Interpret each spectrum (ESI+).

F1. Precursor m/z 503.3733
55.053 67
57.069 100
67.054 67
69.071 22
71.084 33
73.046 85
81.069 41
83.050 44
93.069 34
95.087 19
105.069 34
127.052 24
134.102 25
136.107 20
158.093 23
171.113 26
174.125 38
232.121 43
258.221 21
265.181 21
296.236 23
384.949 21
Tentative composition C31H51O5+. Retention time: 8.7 min.

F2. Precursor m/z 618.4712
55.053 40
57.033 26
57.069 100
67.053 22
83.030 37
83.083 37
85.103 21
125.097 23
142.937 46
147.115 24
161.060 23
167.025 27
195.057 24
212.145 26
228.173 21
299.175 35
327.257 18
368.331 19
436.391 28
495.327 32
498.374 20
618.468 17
Fragments with one fitting formula: 57.069 C4H9+, 57.033 C3H5O+. Retention time: 8.7 min.

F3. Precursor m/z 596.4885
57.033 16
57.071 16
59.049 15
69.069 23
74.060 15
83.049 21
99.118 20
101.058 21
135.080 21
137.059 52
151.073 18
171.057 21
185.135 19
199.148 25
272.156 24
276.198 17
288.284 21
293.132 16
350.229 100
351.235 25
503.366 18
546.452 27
Tentative composition C35H66NO6+. Retention time: 8.7 min.

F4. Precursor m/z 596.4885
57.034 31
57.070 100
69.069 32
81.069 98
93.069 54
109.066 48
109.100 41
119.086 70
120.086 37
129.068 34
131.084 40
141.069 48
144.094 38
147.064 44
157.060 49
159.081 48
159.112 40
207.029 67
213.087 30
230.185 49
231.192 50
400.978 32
Fragments with one fitting formula: 119.086 C9H11+, 81.069 C6H9+, 57.070 C4H9+. Retention time: 8.7 min.

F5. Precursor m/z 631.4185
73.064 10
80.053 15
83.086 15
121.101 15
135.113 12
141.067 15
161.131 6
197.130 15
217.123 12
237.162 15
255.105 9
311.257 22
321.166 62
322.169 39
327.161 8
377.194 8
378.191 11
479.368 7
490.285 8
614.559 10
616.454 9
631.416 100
Fragments with one fitting formula: 121.101 C9H13+, 83.086 C6H11+. Retention time: 8.7 min.

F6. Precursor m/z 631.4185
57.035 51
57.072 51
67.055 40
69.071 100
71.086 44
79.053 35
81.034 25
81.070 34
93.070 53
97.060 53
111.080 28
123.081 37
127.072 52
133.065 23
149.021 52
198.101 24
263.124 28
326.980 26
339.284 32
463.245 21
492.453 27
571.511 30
Fragments with one fitting formula: 123.081 C8H11O+, 93.070 C7H9+, 71.086 C5H11+. Retention time: 8.7 min.

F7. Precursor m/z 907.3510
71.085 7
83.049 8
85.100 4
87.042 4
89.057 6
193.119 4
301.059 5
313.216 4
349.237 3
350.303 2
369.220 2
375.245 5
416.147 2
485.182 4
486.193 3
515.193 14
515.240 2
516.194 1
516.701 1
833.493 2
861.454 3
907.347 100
Tentatively CC(C)(c1ccccc1)c1ccc(OP2(=O)OCC3(CO2)COP(=O)(Oc2ccc(C(C)(C)c4ccccc4)cc2C(C)(C)c2ccccc2)OC3)c(C(C)(C)c2ccccc2)c1 (C53H58O8P2, [M+Na]+). Another ion of the same compound would help confirm this. Retention time: 8.8 min.

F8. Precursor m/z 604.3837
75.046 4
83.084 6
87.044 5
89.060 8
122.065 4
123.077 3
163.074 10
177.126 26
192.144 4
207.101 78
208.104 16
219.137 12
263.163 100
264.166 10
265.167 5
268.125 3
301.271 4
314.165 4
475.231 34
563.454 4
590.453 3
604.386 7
[M+NH4]+ of C34H50O8, probably Cc1cc(CCC(=O)OCCOCCOCCOC(=O)CCc2cc(C)c(O)c(C(C)(C)C)c2)cc(C(C)(C)C)c1O. Likely class: Benzene and substituted derivatives. Retention time: 8.8 min.
Possible structures for C34H50O8 [M+NH4]+ (probability): Cc1cc(CCC(=O)OCCOCCOCCOC(=O)CCc2cc(C)c(O)c(C(C)(C)C)c2)cc(C(C)(C)C)c1O 71% | Cc1cc(O)c(C(C)(C)C)cc1CCC(=O)OCCOCCOCCOC(=O)CCc1cc(C(C)(C)C)c(O)cc1C 5% | not listed 24%

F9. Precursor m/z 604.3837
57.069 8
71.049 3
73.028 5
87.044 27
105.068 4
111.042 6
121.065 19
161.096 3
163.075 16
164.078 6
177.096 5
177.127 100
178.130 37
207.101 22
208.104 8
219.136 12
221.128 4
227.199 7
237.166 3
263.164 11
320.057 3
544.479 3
[M+NH4]+ of C34H50O8, probably Cc1cc(CCC(=O)OCCOCCOCCOC(=O)CCc2cc(C)c(O)c(C(C)(C)C)c2)cc(C(C)(C)C)c1O. Likely class: Benzene and substituted derivatives. Retention time: 8.8 min.
Possible structures for C34H50O8 [M+NH4]+ (probability): Cc1cc(CCC(=O)OCCOCCOCCOC(=O)CCc2cc(C)c(O)c(C(C)(C)C)c2)cc(C(C)(C)C)c1O 81% | not listed 19%

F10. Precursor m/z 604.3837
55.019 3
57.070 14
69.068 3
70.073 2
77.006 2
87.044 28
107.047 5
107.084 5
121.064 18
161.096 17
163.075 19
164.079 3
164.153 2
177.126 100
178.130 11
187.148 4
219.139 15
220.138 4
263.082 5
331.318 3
[M+NH4]+ of C34H50O8, probably Cc1cc(CCC(=O)OCCOCCOCCOC(=O)CCc2cc(C)c(O)c(C(C)(C)C)c2)cc(C(C)(C)C)c1O. Likely class: Benzene and substituted derivatives. Retention time: 8.8 min.
Possible structures for C34H50O8 [M+NH4]+ (probability): Cc1cc(CCC(=O)OCCOCCOCCOC(=O)CCc2cc(C)c(O)c(C(C)(C)C)c2)cc(C(C)(C)C)c1O 70% | Cc1cc(CCC(=O)OCCOCCOCCOC(=O)CCc2cc(C)c(O)c(C(C)(C)C)c2)cc(CC(C)C)c1O 3% | not listed 27%

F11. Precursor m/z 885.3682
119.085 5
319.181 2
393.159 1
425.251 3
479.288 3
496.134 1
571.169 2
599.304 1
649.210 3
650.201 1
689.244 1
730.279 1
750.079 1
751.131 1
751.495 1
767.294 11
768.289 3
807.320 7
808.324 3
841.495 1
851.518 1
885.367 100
Losses from the precursor: C6H6 to 807.320. Tentatively CC(C)(c1ccccc1)c1ccc(OP2(=O)OCC3(CO2)COP(=O)(Oc2ccc(C(C)(C)c4ccccc4)cc2C(C)(C)c2ccccc2)OC3)c(C(C)(C)c2ccccc2)c1 (C53H58O8P2, [M+H]+). This scan alone may not settle the call. Retention time: 8.8 min.
Possible structures for C53H58O8P2 [M+H]+ (probability): CC(C)(c1ccccc1)c1ccc(OP2(=O)OCC3(CO2)COP(=O)(Oc2ccc(C(C)(C)c4ccccc4)cc2C(C)(C)c2ccccc2)OC3)c(C(C)(C)c2ccccc2)c1 64% | not listed 36%

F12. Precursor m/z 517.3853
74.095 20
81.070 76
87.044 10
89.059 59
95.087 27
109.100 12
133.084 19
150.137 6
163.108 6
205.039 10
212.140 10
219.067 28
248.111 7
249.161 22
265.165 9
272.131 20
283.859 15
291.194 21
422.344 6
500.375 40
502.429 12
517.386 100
Fragments with one fitting formula: 89.059 C4H9O2+, 87.044 C4H7O2+, 81.070 C6H9+. Retention time: 8.8 min.

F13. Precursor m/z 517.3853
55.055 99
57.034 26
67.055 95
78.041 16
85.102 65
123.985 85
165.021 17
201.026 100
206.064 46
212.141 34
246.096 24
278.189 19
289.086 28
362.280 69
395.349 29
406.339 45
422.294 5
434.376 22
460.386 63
Fragments with one fitting formula: 85.102 C6H13+, 67.055 C5H7+, 55.055 C4H7+. Retention time: 8.8 min.

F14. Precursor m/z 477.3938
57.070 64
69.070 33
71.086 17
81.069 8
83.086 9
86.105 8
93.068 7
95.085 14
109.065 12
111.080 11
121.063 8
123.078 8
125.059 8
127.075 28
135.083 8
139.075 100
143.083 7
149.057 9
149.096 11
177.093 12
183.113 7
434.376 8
Tentative composition C30H53O4+. Retention time: 8.8 min.

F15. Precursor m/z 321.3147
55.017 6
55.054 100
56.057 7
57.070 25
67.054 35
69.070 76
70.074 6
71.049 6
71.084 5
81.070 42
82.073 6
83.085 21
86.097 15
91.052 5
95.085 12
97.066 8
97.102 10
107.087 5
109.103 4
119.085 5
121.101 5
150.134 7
Fragments with one fitting formula: 81.070 C6H9+, 69.070 C5H9+, 55.054 C4H7+. Retention time: 8.8 min.

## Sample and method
Sample origin: Tunicata
MS platform: 6545 Q-TOF LC/MS
Preparation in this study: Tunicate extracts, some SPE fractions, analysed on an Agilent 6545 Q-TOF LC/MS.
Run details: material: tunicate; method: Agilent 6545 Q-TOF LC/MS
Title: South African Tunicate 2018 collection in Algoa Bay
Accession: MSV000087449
